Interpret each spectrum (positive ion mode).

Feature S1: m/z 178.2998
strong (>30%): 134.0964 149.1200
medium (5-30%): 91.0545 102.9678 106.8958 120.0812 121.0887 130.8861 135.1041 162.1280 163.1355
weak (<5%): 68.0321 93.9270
Formula: undetermined. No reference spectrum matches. RT 14.3 min.

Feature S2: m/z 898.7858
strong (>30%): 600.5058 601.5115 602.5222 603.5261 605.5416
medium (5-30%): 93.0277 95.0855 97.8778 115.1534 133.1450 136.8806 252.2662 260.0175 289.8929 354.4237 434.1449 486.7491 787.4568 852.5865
The ion is C57H104NO6+. RT 14.3 min.

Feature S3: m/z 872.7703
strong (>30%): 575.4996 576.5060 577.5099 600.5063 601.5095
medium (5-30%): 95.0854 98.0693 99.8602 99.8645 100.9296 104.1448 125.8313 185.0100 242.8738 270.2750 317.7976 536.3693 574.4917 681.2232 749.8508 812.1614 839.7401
The ion is C55H102NO6+. RT 14.3 min.

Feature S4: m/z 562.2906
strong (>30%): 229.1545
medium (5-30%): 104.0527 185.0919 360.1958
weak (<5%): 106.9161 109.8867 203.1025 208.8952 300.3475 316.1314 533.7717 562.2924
Ion C24H44N5O8S+, likely [M+H]+ of C24H43N5O8S; structure open. RT 14.3 min.
Fragment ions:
- m/z 104.0527 C4H10NS+
- m/z 185.0919 C8H13N2O3+
- m/z 203.1025 C8H15N2O4+
- m/z 229.1545 C11H21N2O3+
- m/z 316.1314 C13H22N3O4S+
- m/z 562.2924 C24H44N5O8S+ precursor

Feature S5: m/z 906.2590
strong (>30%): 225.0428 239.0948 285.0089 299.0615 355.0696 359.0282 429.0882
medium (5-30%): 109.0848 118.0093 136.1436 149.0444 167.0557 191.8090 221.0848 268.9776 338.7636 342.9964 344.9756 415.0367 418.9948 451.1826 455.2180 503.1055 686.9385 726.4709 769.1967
Likely siloxane background ion. RT 14.3 min.

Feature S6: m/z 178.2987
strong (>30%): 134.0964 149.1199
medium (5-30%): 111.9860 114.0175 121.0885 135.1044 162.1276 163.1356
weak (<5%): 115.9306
Formula: undetermined. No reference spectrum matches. RT 14.3 min.

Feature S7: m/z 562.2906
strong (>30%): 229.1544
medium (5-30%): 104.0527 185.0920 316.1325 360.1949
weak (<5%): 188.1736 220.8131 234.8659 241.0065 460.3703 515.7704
Ion C24H44N5O8S+, likely [M+H]+ of C24H43N5O8S; structure open. RT 14.3 min.
Fragment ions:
- m/z 104.0527 C4H10NS+
- m/z 185.0920 C8H13N2O3+
- m/z 229.1544 C11H21N2O3+
- m/z 316.1325 C13H22N3O4S+
- m/z 360.1949 C16H30N3O4S+

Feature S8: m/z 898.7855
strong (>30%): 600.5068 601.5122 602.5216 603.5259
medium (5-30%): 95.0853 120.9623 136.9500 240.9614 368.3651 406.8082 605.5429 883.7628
The ion is C57H104NO6+. RT 14.3 min.

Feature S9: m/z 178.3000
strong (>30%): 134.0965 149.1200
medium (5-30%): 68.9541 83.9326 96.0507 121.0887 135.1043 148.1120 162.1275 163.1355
Formula: undetermined. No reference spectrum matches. RT 14.3 min.

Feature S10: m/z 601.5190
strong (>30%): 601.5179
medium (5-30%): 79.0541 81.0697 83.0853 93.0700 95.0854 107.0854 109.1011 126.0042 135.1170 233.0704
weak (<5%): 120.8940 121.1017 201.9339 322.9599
Ion formula probably C39H69O4+. This scan alone may not settle the call. RT 14.4 min.
Fragment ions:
- m/z 79.0541 C6H7+
- m/z 81.0697 C6H9+
- m/z 83.0853 C6H11+
- m/z 93.0700 C7H9+
- m/z 95.0854 C7H11+
- m/z 107.0854 C8H11+
- m/z 109.1011 C8H13+
- m/z 121.1017 C9H13+
- m/z 135.1170 C10H15+
- m/z 601.5179 C39H69O4+ precursor

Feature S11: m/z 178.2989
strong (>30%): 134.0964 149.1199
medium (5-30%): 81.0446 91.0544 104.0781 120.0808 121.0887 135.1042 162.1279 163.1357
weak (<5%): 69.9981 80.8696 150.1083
Formula: undetermined. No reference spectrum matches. RT 14.4 min.

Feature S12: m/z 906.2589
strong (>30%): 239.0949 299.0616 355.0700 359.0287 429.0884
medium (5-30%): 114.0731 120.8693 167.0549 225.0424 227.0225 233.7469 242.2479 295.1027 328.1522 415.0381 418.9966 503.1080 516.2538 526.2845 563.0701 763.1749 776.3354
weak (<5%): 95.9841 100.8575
Likely siloxane background ion. RT 14.4 min.

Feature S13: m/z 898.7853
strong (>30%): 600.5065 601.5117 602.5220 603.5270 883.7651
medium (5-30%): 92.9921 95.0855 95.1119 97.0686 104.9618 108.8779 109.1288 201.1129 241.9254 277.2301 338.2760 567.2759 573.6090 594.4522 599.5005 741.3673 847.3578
The ion is C57H104NO6+. RT 14.4 min.

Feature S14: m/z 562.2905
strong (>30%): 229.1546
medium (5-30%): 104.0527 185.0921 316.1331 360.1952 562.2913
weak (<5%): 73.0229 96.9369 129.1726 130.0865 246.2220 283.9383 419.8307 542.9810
Ion C24H44N5O8S+, likely [M+H]+ of C24H43N5O8S; structure open. This scan alone may not settle the call. RT 14.4 min.
Fragment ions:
- m/z 104.0527 C4H10NS+
- m/z 130.0865 C6H12NO2+
- m/z 185.0921 C8H13N2O3+
- m/z 229.1546 C11H21N2O3+
- m/z 316.1331 C13H22N3O4S+
- m/z 360.1952 C16H30N3O4S+
- m/z 562.2913 C24H44N5O8S+ precursor

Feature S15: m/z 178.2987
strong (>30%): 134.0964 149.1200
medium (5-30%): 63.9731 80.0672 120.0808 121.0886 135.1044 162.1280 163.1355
Formula: undetermined. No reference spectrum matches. RT 14.4 min.

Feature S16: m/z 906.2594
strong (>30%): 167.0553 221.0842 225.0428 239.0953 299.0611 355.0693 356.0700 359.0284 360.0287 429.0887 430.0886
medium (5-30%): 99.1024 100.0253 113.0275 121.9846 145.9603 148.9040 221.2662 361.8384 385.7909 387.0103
Likely siloxane background ion. This scan alone may not settle the call. RT 14.5 min.

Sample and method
Acquired on: Orbitrap Fusion Lumos
Preparation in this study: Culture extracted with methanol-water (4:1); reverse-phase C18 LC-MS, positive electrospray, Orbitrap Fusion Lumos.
Sample: treatment: cholic acid and deoxycholic acid without GR-7; extract: methanol-water (4:1); run type: medium control; method: C18 reverse phase, positive ESI, Orbitrap Fusion Lumos; material: culture
Dataset: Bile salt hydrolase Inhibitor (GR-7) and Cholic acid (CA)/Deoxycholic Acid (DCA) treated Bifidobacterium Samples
